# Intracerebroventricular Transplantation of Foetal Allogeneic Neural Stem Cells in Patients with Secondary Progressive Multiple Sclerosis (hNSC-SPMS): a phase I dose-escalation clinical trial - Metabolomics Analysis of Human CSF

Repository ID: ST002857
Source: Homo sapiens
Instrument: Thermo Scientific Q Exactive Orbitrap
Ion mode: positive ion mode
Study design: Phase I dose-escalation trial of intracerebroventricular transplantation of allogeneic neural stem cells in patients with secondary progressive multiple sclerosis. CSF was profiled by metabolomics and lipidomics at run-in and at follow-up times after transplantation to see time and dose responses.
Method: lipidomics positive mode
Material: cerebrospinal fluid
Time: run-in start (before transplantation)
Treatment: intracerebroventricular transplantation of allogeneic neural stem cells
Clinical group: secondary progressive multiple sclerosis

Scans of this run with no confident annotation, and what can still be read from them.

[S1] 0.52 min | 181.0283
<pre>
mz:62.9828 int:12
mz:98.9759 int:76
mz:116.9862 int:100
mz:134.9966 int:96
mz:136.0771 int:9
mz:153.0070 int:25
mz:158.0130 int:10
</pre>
Likely calcium adduct ion: CaC6H9N2O2+. (p = 0.89)

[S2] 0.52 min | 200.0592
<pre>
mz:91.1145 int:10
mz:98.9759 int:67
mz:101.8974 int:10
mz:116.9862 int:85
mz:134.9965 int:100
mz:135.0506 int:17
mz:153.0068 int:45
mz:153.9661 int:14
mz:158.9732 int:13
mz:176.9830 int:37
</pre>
Likely calcium adduct ion: CaC8H13N2Na+. (p = 0.68)

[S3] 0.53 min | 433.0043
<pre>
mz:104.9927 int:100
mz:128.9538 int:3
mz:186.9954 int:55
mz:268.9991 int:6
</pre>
Likely salt cluster ion: C10H15O10Na6+. (p = 0.87)

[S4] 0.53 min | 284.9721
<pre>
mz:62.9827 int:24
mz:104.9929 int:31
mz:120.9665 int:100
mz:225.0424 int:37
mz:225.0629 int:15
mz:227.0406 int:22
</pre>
Likely salt cluster ion: C4H9O8PNa3+. (p = 0.96)

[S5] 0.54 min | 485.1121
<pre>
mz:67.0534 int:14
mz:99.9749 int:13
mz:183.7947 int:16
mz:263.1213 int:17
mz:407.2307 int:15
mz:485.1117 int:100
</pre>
Composition C23H21F3N2NaO3S+; not identified further. This ion alone may not settle the call.

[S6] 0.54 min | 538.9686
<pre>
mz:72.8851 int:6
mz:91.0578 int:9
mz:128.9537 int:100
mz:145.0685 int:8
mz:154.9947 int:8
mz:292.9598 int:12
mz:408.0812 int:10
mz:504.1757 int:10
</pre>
Reads as inorganic or metal-containing ion. This scan alone may not settle the call. (p = 0.78)

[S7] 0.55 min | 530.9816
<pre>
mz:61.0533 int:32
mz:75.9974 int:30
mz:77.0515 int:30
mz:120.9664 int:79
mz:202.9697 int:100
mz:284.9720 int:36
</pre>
Reads as inorganic or metal-containing ion. (p = 0.80)

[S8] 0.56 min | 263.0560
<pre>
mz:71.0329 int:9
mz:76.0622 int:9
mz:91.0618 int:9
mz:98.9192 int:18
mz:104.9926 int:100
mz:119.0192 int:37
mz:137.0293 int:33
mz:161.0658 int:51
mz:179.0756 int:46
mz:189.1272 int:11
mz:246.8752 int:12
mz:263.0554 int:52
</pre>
Reads as inorganic or metal-containing ion. This scan alone may not settle the call. (p = 0.78)

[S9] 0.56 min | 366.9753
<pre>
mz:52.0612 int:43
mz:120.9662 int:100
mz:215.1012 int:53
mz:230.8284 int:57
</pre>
Reads as inorganic or metal-containing ion. This scan alone may not settle the call. (p = 0.78)

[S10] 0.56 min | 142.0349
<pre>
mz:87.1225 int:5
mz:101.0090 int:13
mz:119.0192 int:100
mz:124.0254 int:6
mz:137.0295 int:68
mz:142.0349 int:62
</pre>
Likely magnesium adduct ion: MgC4H8NO3+. (p = 0.95)

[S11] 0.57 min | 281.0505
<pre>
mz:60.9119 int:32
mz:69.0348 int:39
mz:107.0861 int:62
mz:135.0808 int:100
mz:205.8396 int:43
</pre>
Reads as siloxane background ion. This scan alone may not settle the call. (p = 0.93) The spectrum may be mixed.

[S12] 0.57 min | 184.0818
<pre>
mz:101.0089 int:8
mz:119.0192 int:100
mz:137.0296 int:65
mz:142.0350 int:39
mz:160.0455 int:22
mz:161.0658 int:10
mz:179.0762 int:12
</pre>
Likely magnesium adduct ion: MgC7H14NO3+. (p = 0.67)

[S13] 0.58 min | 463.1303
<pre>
mz:85.0694 int:22
mz:91.0579 int:92 "C4H11S+"
mz:131.0264 int:23
mz:133.8671 int:24
mz:167.0553 int:44
mz:223.0641 int:94
mz:225.0424 int:83
mz:299.0617 int:100 "C16H13NO3S+•"
mz:306.8010 int:25
mz:359.0274 int:62
</pre>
Ion formula probably C23H22F3N2O3S+. Class: Organooxygen compounds. (p = 0.90)

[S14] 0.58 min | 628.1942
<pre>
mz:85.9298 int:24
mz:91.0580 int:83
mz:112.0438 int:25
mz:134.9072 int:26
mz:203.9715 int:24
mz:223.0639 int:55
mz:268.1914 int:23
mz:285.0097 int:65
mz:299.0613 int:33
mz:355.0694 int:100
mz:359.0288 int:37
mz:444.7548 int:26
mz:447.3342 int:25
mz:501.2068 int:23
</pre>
Reads as siloxane background ion. (p = 0.95)

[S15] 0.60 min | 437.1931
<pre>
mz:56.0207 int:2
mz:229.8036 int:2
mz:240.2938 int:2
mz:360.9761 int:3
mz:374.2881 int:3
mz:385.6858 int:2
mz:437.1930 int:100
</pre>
Ion formula probably C24H30NaO6+. This scan alone may not settle the call.

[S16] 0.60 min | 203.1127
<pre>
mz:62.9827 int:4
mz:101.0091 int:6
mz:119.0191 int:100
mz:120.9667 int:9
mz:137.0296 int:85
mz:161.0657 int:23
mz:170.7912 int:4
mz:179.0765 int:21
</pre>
Likely magnesium adduct ion: MgC8H19O4+. (p = 0.80) The spectrum may be mixed.

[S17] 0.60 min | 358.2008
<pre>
mz:72.9918 int:50 "C2HO3+"
mz:76.9195 int:39
mz:83.8960 int:42
mz:180.0011 int:40
mz:191.1066 int:100 "C12H15O2+"
</pre>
Ion formula probably C21H28NO4+. (p = 0.54)

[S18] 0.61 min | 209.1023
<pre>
mz:77.9183 int:6
mz:135.0804 int:56
mz:139.0007 int:8
mz:141.1348 int:6
mz:149.0447 int:20 "C5H9O5+ (C3H8O lost)"
mz:167.0554 int:100 "C5H11O6+ (C3H6 lost)"
mz:174.9221 int:7
</pre>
Ion formula probably C8H17O6+. (p = 0.56).
Structure candidates for C8H16O6 [M+H]+, most likely first: propan-2-yl (2S,3R,4R)-2,3,4,5-tetrahydroxypentanoate, CC(C)OC(=O)C(O)C(O)C(O)CO: 0.19; none of these: 0.81

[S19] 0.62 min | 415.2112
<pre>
mz:119.0858 int:100 "C9H11+"
</pre>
Ion formula probably C24H31O6+. (p = 0.66).
Structure candidates for C24H32O7 [M+H-H2O]+, most likely first: Schizandrin, COc1cc2c(c(OC)c1OC)-c1c(cc(OC)c(OC)c1OC)CC(C)(O)C(C)C2: 0.35; none of these: 0.65

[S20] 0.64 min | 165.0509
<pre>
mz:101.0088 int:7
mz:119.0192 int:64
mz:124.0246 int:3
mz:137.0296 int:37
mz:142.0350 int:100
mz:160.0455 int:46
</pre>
Likely magnesium adduct ion: MgC6H9N2O2+. (p = 0.76)

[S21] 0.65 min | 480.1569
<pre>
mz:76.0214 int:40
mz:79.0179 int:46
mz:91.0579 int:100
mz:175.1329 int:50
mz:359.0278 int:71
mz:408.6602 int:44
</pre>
Reads as siloxane background ion. This scan alone may not settle the call. (p = 0.93)

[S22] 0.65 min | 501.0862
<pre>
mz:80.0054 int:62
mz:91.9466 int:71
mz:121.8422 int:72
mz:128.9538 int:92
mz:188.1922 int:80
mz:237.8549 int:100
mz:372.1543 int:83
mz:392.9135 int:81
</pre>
Ion formula probably C23H21F3KN2O3S+. This ion alone may not settle the call. Much of the strong signal is not assigned to this ion.

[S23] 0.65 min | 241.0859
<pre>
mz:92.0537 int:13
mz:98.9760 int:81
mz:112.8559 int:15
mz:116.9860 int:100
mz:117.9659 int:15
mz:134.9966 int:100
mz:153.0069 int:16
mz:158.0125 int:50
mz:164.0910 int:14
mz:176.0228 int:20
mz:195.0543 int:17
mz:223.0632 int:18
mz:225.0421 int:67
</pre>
Likely calcium adduct ion: CaC9H17N2O3+. (p = 0.76) The spectrum may be mixed.

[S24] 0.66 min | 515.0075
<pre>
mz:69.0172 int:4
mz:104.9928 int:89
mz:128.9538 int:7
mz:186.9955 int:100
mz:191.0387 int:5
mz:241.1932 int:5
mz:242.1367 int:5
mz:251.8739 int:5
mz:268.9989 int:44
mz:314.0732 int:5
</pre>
Formula candidates: C12H18N2NaO15P2+, score 0.19.

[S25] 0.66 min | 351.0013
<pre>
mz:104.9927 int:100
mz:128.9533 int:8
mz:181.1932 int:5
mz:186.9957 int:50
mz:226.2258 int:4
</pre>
Likely salt cluster ion: C8H12O8Na5+. (p = 0.97)

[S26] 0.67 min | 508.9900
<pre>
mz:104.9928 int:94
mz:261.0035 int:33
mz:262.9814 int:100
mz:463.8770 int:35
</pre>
Reads as inorganic or metal-containing ion. This scan alone may not settle the call. (p = 0.78)

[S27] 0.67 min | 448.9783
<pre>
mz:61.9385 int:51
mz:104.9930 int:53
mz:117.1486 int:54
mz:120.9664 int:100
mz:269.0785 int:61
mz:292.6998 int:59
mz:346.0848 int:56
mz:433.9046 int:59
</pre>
Reads as inorganic or metal-containing ion. This scan alone may not settle the call. (p = 0.78)

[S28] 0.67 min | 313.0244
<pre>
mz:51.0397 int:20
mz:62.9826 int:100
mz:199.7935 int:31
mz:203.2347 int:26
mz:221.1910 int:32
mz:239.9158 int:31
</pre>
Reads as inorganic or metal-containing ion. This scan alone may not settle the call. (p = 0.78)

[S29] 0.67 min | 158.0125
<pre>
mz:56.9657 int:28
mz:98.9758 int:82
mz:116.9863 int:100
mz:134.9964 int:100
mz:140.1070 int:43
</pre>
Likely calcium adduct ion: CaC4H8NO3+. (p = 0.91)
